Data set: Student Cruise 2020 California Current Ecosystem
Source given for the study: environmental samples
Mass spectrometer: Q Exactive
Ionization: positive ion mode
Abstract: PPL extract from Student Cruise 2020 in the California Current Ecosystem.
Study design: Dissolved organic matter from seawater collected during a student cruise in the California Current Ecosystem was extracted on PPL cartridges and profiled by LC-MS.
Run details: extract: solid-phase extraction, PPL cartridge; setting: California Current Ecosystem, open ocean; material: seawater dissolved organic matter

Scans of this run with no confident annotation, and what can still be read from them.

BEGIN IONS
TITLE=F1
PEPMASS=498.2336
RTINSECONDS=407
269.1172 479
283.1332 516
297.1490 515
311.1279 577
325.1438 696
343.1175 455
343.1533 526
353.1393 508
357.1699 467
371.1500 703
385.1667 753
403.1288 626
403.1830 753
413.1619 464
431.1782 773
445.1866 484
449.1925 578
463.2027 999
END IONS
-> C24H36NO10+; most likely C24H32O10 as [M+NH4]+. No structure assigned.

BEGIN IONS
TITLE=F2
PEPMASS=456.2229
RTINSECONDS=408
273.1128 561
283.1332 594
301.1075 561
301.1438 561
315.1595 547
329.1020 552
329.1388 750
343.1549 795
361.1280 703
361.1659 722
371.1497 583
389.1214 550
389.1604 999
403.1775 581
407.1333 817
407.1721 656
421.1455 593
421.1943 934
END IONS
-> C22H34NO9+; most likely C22H30O9 as [M+NH4]+. No structure assigned.

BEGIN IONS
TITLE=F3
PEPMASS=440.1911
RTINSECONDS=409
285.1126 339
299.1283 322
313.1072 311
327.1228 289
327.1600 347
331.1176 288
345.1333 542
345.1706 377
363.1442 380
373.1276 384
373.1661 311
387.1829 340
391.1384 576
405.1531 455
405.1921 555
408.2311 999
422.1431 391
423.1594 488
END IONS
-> C21H30NO9+; most likely C21H26O9 as [M+NH4]+. No structure assigned.

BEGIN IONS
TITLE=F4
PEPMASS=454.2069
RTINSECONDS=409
253.1233 340
281.1176 327
299.1284 506
313.1440 382 C19H21O4+
327.1233 470 C19H19O5+
331.1543 360 C19H23O5+
341.1388 531 C20H21O5+
345.1335 371 C19H21O6+
359.1496 767 C20H23O6+
373.1651 403 C21H25O6+
377.1609 405 C20H25O7+
387.1428 697
391.1754 388 C21H27O7+
401.1530 366
405.1564 729 C21H25O8+
418.2605 354
419.1669 999
437.1809 607 C22H29O9+
END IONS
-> Composition C22H32NO9+; not identified further. Estimated probability 1.00.

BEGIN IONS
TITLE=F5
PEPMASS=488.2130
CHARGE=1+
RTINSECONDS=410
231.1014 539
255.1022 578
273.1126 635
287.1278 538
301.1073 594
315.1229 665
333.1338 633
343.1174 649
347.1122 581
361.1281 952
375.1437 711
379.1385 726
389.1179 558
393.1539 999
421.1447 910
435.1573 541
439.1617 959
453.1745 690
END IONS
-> C22H34NO11+; most likely C22H30O11 as [M+NH4]+. No structure assigned.

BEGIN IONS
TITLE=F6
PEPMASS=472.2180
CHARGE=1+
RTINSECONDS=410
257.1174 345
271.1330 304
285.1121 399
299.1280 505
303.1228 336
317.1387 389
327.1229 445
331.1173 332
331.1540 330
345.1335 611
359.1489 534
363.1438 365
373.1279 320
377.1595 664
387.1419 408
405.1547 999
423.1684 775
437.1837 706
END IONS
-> C22H34NO10+; most likely C22H30O10 as [M+NH4]+. No structure assigned.

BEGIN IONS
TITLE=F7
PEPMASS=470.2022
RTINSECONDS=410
258.1853 750 C17H24NO+
269.1187 238
274.1800 368
297.1139 249
315.1242 324
329.1400 265 C19H21O5+
343.1191 318 C19H19O6+
357.1345 303 C20H21O6+
357.1721 251 C21H25O5+
361.1294 259 C19H21O7+
375.1456 463 C20H23O7+
403.1395 363 C21H23O8+
403.1790 243
417.1987 245
420.2534 458
421.1440 436
435.1574 419
438.2642 999
END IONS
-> Composition C22H32NO10+; not identified further. Estimated probability 0.99.

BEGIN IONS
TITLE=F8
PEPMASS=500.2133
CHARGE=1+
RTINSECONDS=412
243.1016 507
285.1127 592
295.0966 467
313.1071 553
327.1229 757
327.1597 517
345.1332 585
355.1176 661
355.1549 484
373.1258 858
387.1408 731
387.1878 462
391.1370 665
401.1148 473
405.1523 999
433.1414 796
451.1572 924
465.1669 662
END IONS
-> Composition C23H34NO11+; not identified further. This scan alone may not settle the call.
